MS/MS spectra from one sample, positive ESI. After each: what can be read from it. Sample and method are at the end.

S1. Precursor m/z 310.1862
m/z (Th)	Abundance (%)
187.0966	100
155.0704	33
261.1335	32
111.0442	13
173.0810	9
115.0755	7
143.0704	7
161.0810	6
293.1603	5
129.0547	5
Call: Likely formula C13H24O7 ([M+NH4]+, ion C13H28NO7+). Some main peaks are unassigned, so the spectrum may be mixed. tR 5.3 min.

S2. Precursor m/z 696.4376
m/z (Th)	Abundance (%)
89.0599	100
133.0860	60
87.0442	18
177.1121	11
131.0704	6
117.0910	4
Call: Likely HO-PEG15-OH, OCCOCCOCCOCCOCCOCCOCCOCCOCCOCCOCCOCCOCCOCCOCCO (C30H62O16, [M+NH4]+). Class: Organooxygen compounds. Estimated probability 0.89. tR 4.9 min.
Chance of each structure for C30H62O16 [M+NH4]+: HO-PEG15-OH, OCCOCCOCCOCCOCCOCCOCCOCCOCCOCCOCCOCCOCCOCCOCCO 0.89; not listed 0.11
Fragment ions: 87.0442 = C4H7O2+; 89.0599 = C4H9O2+; 131.0704 = C6H11O3+; 133.0860 = C6H13O3+; 177.1121 = C8H17O4+

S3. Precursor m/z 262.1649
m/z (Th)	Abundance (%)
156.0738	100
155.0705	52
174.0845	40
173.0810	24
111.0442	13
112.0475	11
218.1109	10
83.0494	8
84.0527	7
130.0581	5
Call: Ion formula C12H24NO5+; adduct and structure open. A better scan would help confirm this. Some main peaks are unassigned, so the spectrum may be mixed. tR 5.2 min.

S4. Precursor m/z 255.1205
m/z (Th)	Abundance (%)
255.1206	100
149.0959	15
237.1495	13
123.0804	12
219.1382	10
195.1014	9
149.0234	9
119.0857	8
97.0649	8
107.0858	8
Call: Ion formula probably C11H20NaO5+. Estimated probability 0.75. tR 5.8 min.
Fragment ions: 97.0649 = C6H9O+; 107.0858 = C8H11+; 119.0857 = C9H11+; 123.0804 = C8H11O+; 149.0959 = C10H13O+; 195.1014 = C11H15O3+ (loss of H5NaO2); 255.1206 = precursor

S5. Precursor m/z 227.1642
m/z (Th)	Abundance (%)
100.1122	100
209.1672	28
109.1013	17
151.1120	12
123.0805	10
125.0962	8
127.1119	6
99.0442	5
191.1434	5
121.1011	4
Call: Likely formula C13H22O3 ([M+H]+, ion C13H23O3+). Some main peaks are unassigned, so the spectrum may be mixed. tR 5.0 min.

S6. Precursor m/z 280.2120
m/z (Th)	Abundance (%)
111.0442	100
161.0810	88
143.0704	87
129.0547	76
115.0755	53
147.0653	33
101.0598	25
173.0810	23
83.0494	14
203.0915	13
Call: Likely formula C13H26O5 ([M+NH4]+, ion C13H30NO5+). A better scan would help confirm this. Estimated probability 0.70. tR 5.2 min.
Fragment ions: 83.0494 = C5H7O+; 101.0598 = C5H9O2+; 111.0442 = C6H7O2+; 115.0755 = C6H11O2+; 129.0547 = C6H9O3+; 143.0704 = C7H11O3+; 147.0653 = C6H11O4+

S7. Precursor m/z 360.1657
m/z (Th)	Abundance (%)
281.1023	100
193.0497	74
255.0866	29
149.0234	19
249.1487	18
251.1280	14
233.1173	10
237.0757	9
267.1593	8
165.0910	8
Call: [M+NH4]+ of C16H22O8; a weak lead is bis[2-(2-hydroxyethoxy)ethyl] benzene-1,3-dicarboxylate, O=C(OCCOCCO)c1cccc(C(=O)OCCOCCO)c1 or something close to it. Class: Benzene and substituted derivatives. Estimated probability 0.51. tR 5.3 min.
Chance of each structure for C16H22O8 [M+NH4]+: bis[2-(2-hydroxyethoxy)ethyl] benzene-1,4-dicarboxylate, O=C(OCCOCCO)c1ccc(C(=O)OCCOCCO)cc1 0.10; bis[2-(2-hydroxyethoxy)ethyl] benzene-1,3-dicarboxylate, O=C(OCCOCCO)c1cccc(C(=O)OCCOCCO)c1 0.09; not listed 0.81
Fragment ions: 149.0234 = C8H5O3+; 165.0910 = C10H13O2+; 193.0497 = C10H9O4+; 233.1173 = C14H17O3+; 249.1487 = C15H21O3+; 251.1280 = C14H19O4+; 255.0866 = C12H15O6+; 267.1593 = C15H23O4+ (loss of CH3NO4); 281.1023 = C14H17O6+ (loss of C2H9NO2)

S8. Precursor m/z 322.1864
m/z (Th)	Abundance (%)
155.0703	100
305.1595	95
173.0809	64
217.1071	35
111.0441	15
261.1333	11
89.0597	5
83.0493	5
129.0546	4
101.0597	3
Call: Tentatively 1,4,7,10,13-pentaoxacyclononadecane-14,19-dione, O=C1CCCCC(=O)OCCOCCOCCOCCO1 (C14H24O7, [M+NH4]+). Estimated probability 0.53. tR 5.6 min.
Chance of each structure for C14H24O7 [M+NH4]+: 1,4,7,10,13-pentaoxacyclononadecane-14,19-dione, O=C1CCCCC(=O)OCCOCCOCCOCCO1 0.53; not listed 0.47
Fragment ions: 83.0493 = C5H7O+; 89.0597 = C4H9O2+; 111.0441 = C6H7O2+; 129.0546 = C6H9O3+; 155.0703 = C8H11O3+; 173.0809 = C8H13O4+; 217.1071 = C10H17O5+; 261.1333 = C12H21O6+ (loss of C2H7NO); 305.1595 = C14H25O7+ (loss of NH3)

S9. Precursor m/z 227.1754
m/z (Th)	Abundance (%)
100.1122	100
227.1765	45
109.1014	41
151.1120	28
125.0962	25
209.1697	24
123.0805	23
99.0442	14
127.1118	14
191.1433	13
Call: Likely formula C12H22N2O2 ([M+H]+, ion C12H23N2O2+). Estimated probability 0.84. tR 4.9 min.
Fragment ions: 99.0442 = C5H7O2+; 100.1122 = C6H14N+; 109.1014 = C8H13+; 123.0805 = C8H11O+; 125.0962 = C8H13O+; 127.1118 = C8H15O+; 151.1120 = C10H15O+ (loss of C2H8N2O); 227.1765 = precursor

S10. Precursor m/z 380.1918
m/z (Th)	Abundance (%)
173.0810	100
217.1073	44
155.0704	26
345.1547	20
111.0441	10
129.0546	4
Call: Likely O=C(O)CCCCC(=O)OCCOCCOC(=O)CCCCC(=O)O (C16H26O9, [M+NH4]+). Class: Carboxylic acids and derivatives. Estimated probability 0.79. tR 5.7 min.
Chance of each structure for C16H26O9 [M+NH4]+: O=C(O)CCCCC(=O)OCCOCCOC(=O)CCCCC(=O)O 0.79; not listed 0.21
Fragment ions: 111.0441 = C6H7O2+; 155.0704 = C8H11O3+; 173.0810 = C8H13O4+; 217.1073 = C10H17O5+; 345.1547 = C16H25O8+ (loss of H2O + NH3)

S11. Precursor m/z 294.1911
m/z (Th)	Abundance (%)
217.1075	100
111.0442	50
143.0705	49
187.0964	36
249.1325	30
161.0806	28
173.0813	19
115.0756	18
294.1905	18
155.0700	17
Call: Likely formula C13H24O6 ([M+NH4]+, ion C13H28NO6+). Estimated probability 0.81. tR 4.9 min.
Fragment ions: 111.0442 = C6H7O2+; 115.0756 = C6H11O2+; 143.0705 = C7H11O3+; 155.0700 = C8H11O3+; 161.0806 = C7H13O4+; 217.1075 = C10H17O5+ (loss of C3H11NO); 294.1905 = precursor

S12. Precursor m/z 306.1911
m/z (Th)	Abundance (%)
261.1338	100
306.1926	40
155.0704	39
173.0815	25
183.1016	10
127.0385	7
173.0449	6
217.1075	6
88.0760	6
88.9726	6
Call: Ion formula probably C14H28NO6+. Estimated probability 0.63. tR 5.1 min.
Fragment ions: 127.0385 = C6H7O3+; 155.0704 = C8H11O3+; 173.0815 = C8H13O4+; 217.1075 = C10H17O5+ (loss of C4H11NO); 261.1338 = C12H21O6+ (loss of C2H7N); 306.1926 = precursor

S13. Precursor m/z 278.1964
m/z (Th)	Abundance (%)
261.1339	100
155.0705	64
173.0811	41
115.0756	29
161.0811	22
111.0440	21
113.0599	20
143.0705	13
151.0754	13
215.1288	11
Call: Ion formula C13H28NO5+; adduct and structure open. A better scan would help confirm this. Some main peaks are unassigned, so the spectrum may be mixed. tR 5.8 min.

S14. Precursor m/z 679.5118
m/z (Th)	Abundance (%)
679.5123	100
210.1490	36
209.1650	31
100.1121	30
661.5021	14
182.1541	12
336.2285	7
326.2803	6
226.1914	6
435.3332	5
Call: [M+H]+ of C36H66N6O6; a weak lead is O=C1CCCCC(=O)NCCCCCCNC(=O)CCCCC(=O)NCCCCCCNC(=O)CCCCC(=O)NCCCCCCN1 or something close to it. Class: Lactams. Estimated probability 0.51. tR 5.4 min.
Chance of each structure for C36H66N6O6 [M+H]+: O=C1CCCCC(=O)NCCCCCCNC(=O)CCCCC(=O)NCCCCCCNC(=O)CCCCC(=O)NCCCCCCN1 0.35; not listed 0.65
Fragment ions: 100.1121 = C6H14N+; 182.1541 = C11H20NO+; 209.1650 = C12H21N2O+; 210.1490 = C12H20NO2+; 226.1914 = C12H24N3O+; 326.2803 = C18H36N3O2+; 336.2285 = C18H30N3O3+; 435.3332 = C24H43N4O3+; 661.5021 = C36H65N6O5+ (loss of H2O); 679.5123 = precursor

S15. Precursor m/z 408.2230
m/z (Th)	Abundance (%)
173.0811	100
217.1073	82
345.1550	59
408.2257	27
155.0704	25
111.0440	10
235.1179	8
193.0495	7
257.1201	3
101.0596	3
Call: Likely formula C18H30O9 ([M+NH4]+, ion C18H34NO9+). Estimated probability 0.77. tR 5.7 min.
Fragment ions: 111.0440 = C6H7O2+; 155.0704 = C8H11O3+; 173.0811 = C8H13O4+; 193.0495 = C10H9O4+; 217.1073 = C10H17O5+; 235.1179 = C10H19O6+; 345.1550 = C16H25O8+ (loss of C2H9NO); 408.2257 = precursor

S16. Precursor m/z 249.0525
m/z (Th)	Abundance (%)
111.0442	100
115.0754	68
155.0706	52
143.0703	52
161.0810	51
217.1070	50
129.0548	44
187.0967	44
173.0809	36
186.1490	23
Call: Formula candidates: C9H14O6P+ (score 0.41, explains 64%). Small ions: 161.0810 C7H13O4+, 155.0706 C8H11O3+, 143.0703 C7H11O3+, 129.0548 C6H9O3+, 115.0754 C6H11O2+, 111.0442 C6H7O2+. tR 5.9 min.

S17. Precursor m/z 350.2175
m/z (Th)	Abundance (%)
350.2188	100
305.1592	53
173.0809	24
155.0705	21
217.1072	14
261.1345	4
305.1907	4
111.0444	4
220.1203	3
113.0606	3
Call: Formula candidates: C16H32NO7+ (score 0.79, explains 67%). If C16H32NO7+: peaks explained: 305.1592 C14H25O7+, 261.1345 C12H21O6+, 217.1072 C10H17O5+, 173.0809 C8H13O4+, 155.0705 C8H11O3+, 113.0606 C6H9O2+, 111.0444 C6H7O2+. Neutral losses: C2H7N to 305.1592. tR 5.6 min.

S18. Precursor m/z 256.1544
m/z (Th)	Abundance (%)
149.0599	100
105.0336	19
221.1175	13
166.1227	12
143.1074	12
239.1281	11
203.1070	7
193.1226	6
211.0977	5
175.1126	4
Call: Likely formula C13H18O4 ([M+NH4]+, ion C13H22NO4+). Some main peaks are unassigned, so the spectrum may be mixed. tR 5.8 min.

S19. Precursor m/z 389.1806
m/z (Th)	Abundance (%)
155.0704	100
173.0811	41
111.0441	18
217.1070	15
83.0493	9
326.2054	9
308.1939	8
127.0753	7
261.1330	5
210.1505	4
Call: Tentatively 1,4,7,14,17-pentaoxacyclotricosane-8,13,18,23-tetrone, O=C1CCCCC(=O)OCCOC(=O)CCCCC(=O)OCCOCCO1 (C18H28O9, [M+H]+). Estimated probability 0.62. tR 5.9 min.
Chance of each structure for C18H28O9 [M+H]+: 1,4,7,14,17-pentaoxacyclotricosane-8,13,18,23-tetrone, O=C1CCCCC(=O)OCCOC(=O)CCCCC(=O)OCCOCCO1 0.62; not listed 0.38
Fragment ions: 83.0493 = C5H7O+; 111.0441 = C6H7O2+; 127.0753 = C7H11O2+; 155.0704 = C8H11O3+; 173.0811 = C8H13O4+; 217.1070 = C10H17O5+; 261.1330 = C12H21O6+

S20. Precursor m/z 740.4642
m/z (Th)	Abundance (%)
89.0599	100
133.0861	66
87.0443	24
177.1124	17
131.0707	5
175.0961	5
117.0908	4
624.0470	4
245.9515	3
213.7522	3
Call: Likely HO-PEG16-OH, OCCOCCOCCOCCOCCOCCOCCOCCOCCOCCOCCOCCOCCOCCOCCOCCO (C32H66O17, [M+NH4]+). Class: Organooxygen compounds. Estimated probability 0.83. tR 5.0 min.
Chance of each structure for C32H66O17 [M+NH4]+: HO-PEG16-OH, OCCOCCOCCOCCOCCOCCOCCOCCOCCOCCOCCOCCOCCOCCOCCOCCO 0.83; not listed 0.17
Fragment ions: 87.0443 = C4H7O2+; 89.0599 = C4H9O2+; 131.0707 = C6H11O3+; 133.0861 = C6H13O3+; 175.0961 = C8H15O4+; 177.1124 = C8H17O4+

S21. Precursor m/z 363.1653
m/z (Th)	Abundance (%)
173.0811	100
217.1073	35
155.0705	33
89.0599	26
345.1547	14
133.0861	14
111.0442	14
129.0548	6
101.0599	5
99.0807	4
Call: Tentatively O=C(O)CCCCC(=O)OCCOCCOC(=O)CCCCC(=O)O (C16H26O9, [M+H]+). Class: Carboxylic acids and derivatives. Estimated probability 0.55. tR 5.8 min.
Chance of each structure for C16H26O9 [M+H]+: O=C(O)CCCCC(=O)OCCOCCOC(=O)CCCCC(=O)O 0.55; not listed 0.45
Fragment ions: 89.0599 = C4H9O2+; 99.0807 = C6H11O+; 101.0599 = C5H9O2+; 111.0442 = C6H7O2+; 129.0548 = C6H9O3+; 133.0861 = C6H13O3+; 155.0705 = C8H11O3+; 173.0811 = C8H13O4+; 217.1073 = C10H17O5+; 345.1547 = C16H25O8+ (loss of H2O)

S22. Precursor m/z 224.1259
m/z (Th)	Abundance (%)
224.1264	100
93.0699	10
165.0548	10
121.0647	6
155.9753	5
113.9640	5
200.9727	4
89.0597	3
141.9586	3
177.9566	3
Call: Ion formula C10H19NNaO3+; adduct and structure open. This ion alone may not settle the call. tR 5.7 min.

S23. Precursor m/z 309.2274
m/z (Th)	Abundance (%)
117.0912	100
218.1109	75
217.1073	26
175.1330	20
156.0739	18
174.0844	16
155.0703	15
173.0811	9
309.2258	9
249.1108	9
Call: Likely formula C15H32O6 ([M+H]+, ion C15H33O6+). Estimated probability 0.79. tR 5.7 min.
Chance of each structure for C15H32O6 [M+H]+: PPG (5), CC(O)COC(C)COC(C)COC(C)COC(C)CO 0.20; CC(O)COC(C)COCC(C)OCC(C)OCC(C)O 0.06; CC(O)COCC(C)OC(C)COCC(C)OC(C)CO 0.04; not listed 0.70
Fragment ions: 117.0912 = C6H13O2+; 155.0703 = C8H11O3+; 175.1330 = C9H19O3+; 309.2258 = precursor

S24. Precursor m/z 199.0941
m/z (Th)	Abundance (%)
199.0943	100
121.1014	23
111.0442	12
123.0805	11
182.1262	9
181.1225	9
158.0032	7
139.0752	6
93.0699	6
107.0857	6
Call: Ion formula probably C8H16NaO4+. tR 5.4 min.

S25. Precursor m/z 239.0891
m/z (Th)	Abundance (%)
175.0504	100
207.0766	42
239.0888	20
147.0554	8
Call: Ion formula C10H16NaO5+; adduct and structure open. This ion alone may not settle the call. Some main peaks are unassigned, so the spectrum may be mixed. tR 5.0 min.

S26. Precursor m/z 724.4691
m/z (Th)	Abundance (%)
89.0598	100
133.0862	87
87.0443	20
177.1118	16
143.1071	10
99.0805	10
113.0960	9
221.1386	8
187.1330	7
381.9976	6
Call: Ion formula probably C32H70NO16+. Estimated probability 0.59. tR 5.9 min.
Chance of each structure for C32H66O16 [M+NH4]+: OCCOCCOCCOCCOCCOCCOCCOCCCCOCCOCCOCCOCCOCCOCCOCCO (in silico) 0.11; CCOCCOCCOCCOCCOCCOCCOCCOCCOCCOCCOCCOCCOCCOCCOCCO 0.04; not listed 0.85
Fragment ions: 87.0443 = C4H7O2+; 89.0598 = C4H9O2+; 99.0805 = C6H11O+; 113.0960 = C7H13O+; 133.0862 = C6H13O3+; 143.1071 = C8H15O2+; 177.1118 = C8H17O4+; 187.1330 = C10H19O3+; 221.1386 = C10H21O5+

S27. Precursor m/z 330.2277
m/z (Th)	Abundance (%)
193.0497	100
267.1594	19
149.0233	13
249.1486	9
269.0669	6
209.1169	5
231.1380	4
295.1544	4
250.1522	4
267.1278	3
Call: Likely formula C17H28O5 ([M+NH4]+, ion C17H32NO5+). Some main peaks are unassigned, so the spectrum may be mixed. tR 5.4 min.

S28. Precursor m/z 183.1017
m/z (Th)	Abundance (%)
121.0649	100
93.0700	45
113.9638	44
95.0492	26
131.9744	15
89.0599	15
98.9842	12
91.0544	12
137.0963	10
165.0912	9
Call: Tentatively 2-(2-phenoxyethoxy)ethanol, OCCOCCOc1ccccc1 (C10H14O3, [M+H]+). Estimated probability 0.66. tR 5.6 min.
Chance of each structure for C10H14O3 [M+H]+: 2-(2-phenoxyethoxy)ethanol, OCCOCCOc1ccccc1 0.66; not listed 0.34
Fragment ions: 89.0599 = C4H9O2+ (loss of C6H6O); 91.0544 = C7H7+ (loss of C3H8O3); 93.0700 = C7H9+ (loss of C3H6O3); 95.0492 = C6H7O+ (loss of C4H8O2); 121.0649 = C8H9O+ (loss of C2H6O2); 137.0963 = C9H13O+ (loss of CH2O2); 165.0912 = C10H13O2+ (loss of H2O)

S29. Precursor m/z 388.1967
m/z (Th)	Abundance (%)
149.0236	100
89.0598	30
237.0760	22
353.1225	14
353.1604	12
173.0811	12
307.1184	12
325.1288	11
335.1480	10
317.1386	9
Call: Ion formula probably C18H30NO8+. Estimated probability 0.51. tR 5.0 min.
Fragment ions: 89.0598 = C4H9O2+; 149.0236 = C8H5O3+; 173.0811 = C8H13O4+; 307.1184 = C16H19O6+ (loss of C2H11NO2); 317.1386 = C18H21O5+ (loss of H9NO3); 325.1288 = C16H21O7+ (loss of C2H9NO); 335.1480 = C18H23O6+ (loss of 2 H2O + NH3); 353.1604 = C18H25O7+ (loss of H2O + NH3)

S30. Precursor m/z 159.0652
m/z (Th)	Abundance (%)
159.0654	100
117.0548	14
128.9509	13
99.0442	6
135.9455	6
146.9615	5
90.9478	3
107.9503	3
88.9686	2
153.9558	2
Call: Ion formula probably C7H11O4+. A better scan would help confirm this. tR 5.2 min.

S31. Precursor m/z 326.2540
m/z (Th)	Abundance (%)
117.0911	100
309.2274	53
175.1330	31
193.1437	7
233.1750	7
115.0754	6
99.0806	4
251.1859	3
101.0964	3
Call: [M+NH4]+ of C15H32O6; a weak lead is PPG (5), CC(O)COC(C)COC(C)COC(C)COC(C)CO or something close to it. Class: Organooxygen compounds. Estimated probability 0.57. tR 5.6 min.
Chance of each structure for C15H32O6 [M+NH4]+: PPG (5), CC(O)COC(C)COC(C)COC(C)COC(C)CO 0.33; OCCCOCCCOCCCOCCCOCCCO 0.22; CC(O)COCC(C)OCC(C)OCC(C)OCC(C)O (in silico) 0.06; CC(O)COC(C)COCC(C)OCC(C)OCC(C)O 0.04; CC(O)COCC(C)OC(C)COCC(C)OC(C)CO 0.03; not listed 0.32
Fragment ions: 99.0806 = C6H11O+; 115.0754 = C6H11O2+; 117.0911 = C6H13O2+; 175.1330 = C9H19O3+; 193.1437 = C9H21O4+; 233.1750 = C12H25O4+ (loss of C3H11NO2); 309.2274 = C15H33O6+ (loss of NH3)

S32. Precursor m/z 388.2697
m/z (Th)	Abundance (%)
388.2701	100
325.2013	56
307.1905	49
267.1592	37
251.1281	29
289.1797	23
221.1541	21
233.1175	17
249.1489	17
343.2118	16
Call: Ion formula probably C20H38NO6+. Estimated probability 0.52. tR 5.5 min.
Fragment ions: 289.1797 = C18H25O3+ (loss of C2H13NO3); 307.1905 = C18H27O4+ (loss of C2H11NO2); 325.2013 = C18H29O5+ (loss of C2H9NO); 343.2118 = C18H31O6+ (loss of C2H7N); 388.2701 = precursor

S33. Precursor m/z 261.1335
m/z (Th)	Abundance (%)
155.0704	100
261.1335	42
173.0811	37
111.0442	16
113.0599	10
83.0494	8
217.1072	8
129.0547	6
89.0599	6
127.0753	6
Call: Likely magnesium adduct ion: MgC12H19N3O2+. Estimated probability 0.65. tR 5.2 min.

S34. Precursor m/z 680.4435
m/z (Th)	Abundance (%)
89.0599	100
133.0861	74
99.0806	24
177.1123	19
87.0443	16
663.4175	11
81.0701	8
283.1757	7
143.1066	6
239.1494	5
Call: [M+NH4]+ of C30H62O15; a weak lead is OCCOCCOCCOCCOCCOCCOCCCCOCCOCCOCCOCCOCCOCCOCCO or something close to it. Class: Organooxygen compounds. Estimated probability 0.52. tR 5.7 min.
Chance of each structure for C30H62O15 [M+NH4]+: CCOCCOCCOCCOCCOCCOCCOCCOCCOCCOCCOCCOCCOCCOCCO 0.30; OCCOCCOCCOCCOCCOCCOCCCCOCCOCCOCCOCCOCCOCCOCCO 0.17; not listed 0.53
Fragment ions: 81.0701 = C6H9+; 87.0443 = C4H7O2+; 89.0599 = C4H9O2+; 99.0806 = C6H11O+; 133.0861 = C6H13O3+; 143.1066 = C8H15O2+; 177.1123 = C8H17O4+; 239.1494 = C10H23O6+; 283.1757 = C12H27O7+; 663.4175 = C30H63O15+ (loss of NH3)

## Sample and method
Source given for the study: environmental samples
Acquired on: Q Exactive
Sample: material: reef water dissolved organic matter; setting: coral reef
Dataset: Moorea2021 Diel PearlJam Recharge
Tags: Coral reefs, DOM
Accession: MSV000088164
